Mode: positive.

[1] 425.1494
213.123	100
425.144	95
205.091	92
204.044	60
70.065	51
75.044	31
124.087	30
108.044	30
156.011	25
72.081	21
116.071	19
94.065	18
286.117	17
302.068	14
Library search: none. Formula candidates: C18H25N4O6S+, score 0.20. Small ions: 124.087 C6H10N3+, 116.071 C5H10NO2+, 108.044 C6H6NO+, 94.065 C6H8N+, 75.044 C3H7O2+, 72.081 C4H10N+, 70.065 C4H8N+. Possible markers: 70.065 (proline immonium). Retention time: 2.3 min.

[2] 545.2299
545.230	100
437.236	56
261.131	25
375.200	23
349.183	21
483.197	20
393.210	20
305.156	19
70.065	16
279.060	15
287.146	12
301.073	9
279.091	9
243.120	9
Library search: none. No confident formula. Small ions: 70.065 C4H8N+. Possible markers: 70.065 (proline immonium). Retention time: 2.3 min.

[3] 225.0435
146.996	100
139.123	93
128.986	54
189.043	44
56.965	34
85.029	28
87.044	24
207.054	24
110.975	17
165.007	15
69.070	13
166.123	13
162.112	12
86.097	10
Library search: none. No confident formula. Neutral losses: C6H6 to 146.996. Small ions: 87.044 C4H7O2+, 85.029 C4H5O2+, 69.070 C5H9+. Retention time: 1.8 min.

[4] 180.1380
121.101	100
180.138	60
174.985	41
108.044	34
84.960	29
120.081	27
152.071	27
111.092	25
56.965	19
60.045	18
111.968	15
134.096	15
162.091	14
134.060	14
Best ion formula, uncertain: C11H18NO+. This spectrum alone may not be enough to confirm it. Confidence 0.68. Retention time: 1.5 min.
Peak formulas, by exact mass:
  60.045: C2H6NO+
  108.044: C6H6NO+ (C5H12 lost)
  120.081: C8H10N+ (C3H8O lost)
  121.101: C9H13+ (C2H5NO lost)
  134.096: C9H12N+ (C2H6O lost)
  180.138: C11H18NO+ (precursor)

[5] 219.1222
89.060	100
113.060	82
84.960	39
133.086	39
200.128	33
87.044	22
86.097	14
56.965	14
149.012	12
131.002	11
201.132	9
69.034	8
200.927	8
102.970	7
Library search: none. No confident formula. Small ions: 113.060 C6H9O2+, 89.060 C4H9O2+, 87.044 C4H7O2+, 86.097 C5H12N+, 69.034 C4H5O+. Possible markers: 89.060 (polyethylene glycol unit). Retention time: 1.5 min.

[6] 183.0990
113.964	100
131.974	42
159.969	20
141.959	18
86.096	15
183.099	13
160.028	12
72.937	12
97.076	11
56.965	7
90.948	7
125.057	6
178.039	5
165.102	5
Reads as inorganic or metal-containing ion. Confidence 0.80. Retention time: 1.5 min.

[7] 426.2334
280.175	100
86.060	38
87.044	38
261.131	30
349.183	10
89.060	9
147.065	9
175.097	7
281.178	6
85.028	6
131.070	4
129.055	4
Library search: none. No confident formula. Neutral losses: C6H10O4 to 280.175. Small ions: 89.060 C4H9O2+, 87.044 C4H7O2+, 86.060 C4H8NO+, 85.028 C4H5O2+. Retention time: 1.9 min.

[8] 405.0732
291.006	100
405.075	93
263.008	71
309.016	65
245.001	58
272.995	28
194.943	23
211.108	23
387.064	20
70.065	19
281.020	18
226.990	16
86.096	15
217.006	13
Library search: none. No confident formula. Neutral losses: H2O to 387.064. Small ions: 86.096 C5H12N+, 70.065 C4H8N+. Possible markers: 70.065 (proline immonium). Retention time: 1.8 min.

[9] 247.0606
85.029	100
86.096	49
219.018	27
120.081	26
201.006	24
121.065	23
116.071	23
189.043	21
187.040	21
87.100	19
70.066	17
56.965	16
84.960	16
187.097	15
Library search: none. No confident formula. Neutral losses: C2H4O2 to 187.040. Small ions: 116.071 C5H10NO2+, 86.096 C5H12N+, 85.029 C4H5O2+, 70.066 C4H8N+. Possible markers: 86.096 (leucine or isoleucine immonium), 70.066 (proline immonium). Retention time: 2.0 min.

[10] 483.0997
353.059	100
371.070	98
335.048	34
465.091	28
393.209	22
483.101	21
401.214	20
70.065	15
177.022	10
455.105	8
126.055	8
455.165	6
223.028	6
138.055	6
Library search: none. Formula candidates: C21H20N2NaO10+, score 0.12; C27H19N2O5S+, score 0.11. Neutral losses: H2O to 465.091. Small ions: 138.055 C7H8NO2+, 70.065 C4H8N+. Retention time: 2.3 min.

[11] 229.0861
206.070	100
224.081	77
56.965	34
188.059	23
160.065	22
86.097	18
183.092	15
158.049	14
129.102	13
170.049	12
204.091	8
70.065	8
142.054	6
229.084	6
Likely calcium adduct ion: CaC8H17N2O3+. Confidence 0.58. Retention time: 2.3 min.

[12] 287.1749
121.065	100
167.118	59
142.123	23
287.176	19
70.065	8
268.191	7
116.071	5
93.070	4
C17H23N2O2+; most likely C17H22N2O2 as [M+H]+. No structure assigned. Confidence 0.80. Retention time: 1.7 min.
Peak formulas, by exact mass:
  70.065: C4H8N+
  93.070: C7H9+
  116.071: C5H10NO2+
  121.065: C8H9O+
  142.123: C8H16NO+
  167.118: C9H15N2O+
  287.176: C17H23N2O2+ (precursor)

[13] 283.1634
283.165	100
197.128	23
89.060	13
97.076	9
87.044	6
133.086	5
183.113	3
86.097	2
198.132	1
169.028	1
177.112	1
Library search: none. No confident formula. Small ions: 97.076 C5H9N2+, 89.060 C4H9O2+, 87.044 C4H7O2+, 86.097 C5H12N+. Possible markers: 89.060 (polyethylene glycol unit). Retention time: 1.8 min.

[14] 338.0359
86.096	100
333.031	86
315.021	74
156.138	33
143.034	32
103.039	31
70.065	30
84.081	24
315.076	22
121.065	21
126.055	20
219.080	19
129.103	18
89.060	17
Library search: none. No confident formula. Small ions: 129.103 C6H13N2O+, 126.055 C6H8NO2+, 103.039 C4H7O3+, 89.060 C4H9O2+, 86.096 C5H12N+, 84.081 C5H10N+, 70.065 C4H8N+. Possible markers: 89.060 (polyethylene glycol unit), 86.096 (leucine or isoleucine immonium), 84.081 (lysine or pipecolate immonium). Retention time: 2.1 min.

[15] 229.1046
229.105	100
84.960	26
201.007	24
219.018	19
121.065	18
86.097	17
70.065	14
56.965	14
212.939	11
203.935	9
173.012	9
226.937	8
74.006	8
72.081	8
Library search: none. No confident formula. Small ions: 86.097 C5H12N+, 72.081 C4H10N+, 70.065 C4H8N+. Possible markers: 86.097 (leucine or isoleucine immonium), 70.065 (proline immonium). Retention time: 1.9 min.

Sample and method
Sample origin: Homo sapiens
Acquired on: Q Exactive
Study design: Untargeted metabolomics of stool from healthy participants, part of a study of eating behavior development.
Clinical group: healthy
Material: stool
Method: C18 RP-UHPLC, Q Exactive, positive mode
Extract: ethanol-water (9:1)
Title: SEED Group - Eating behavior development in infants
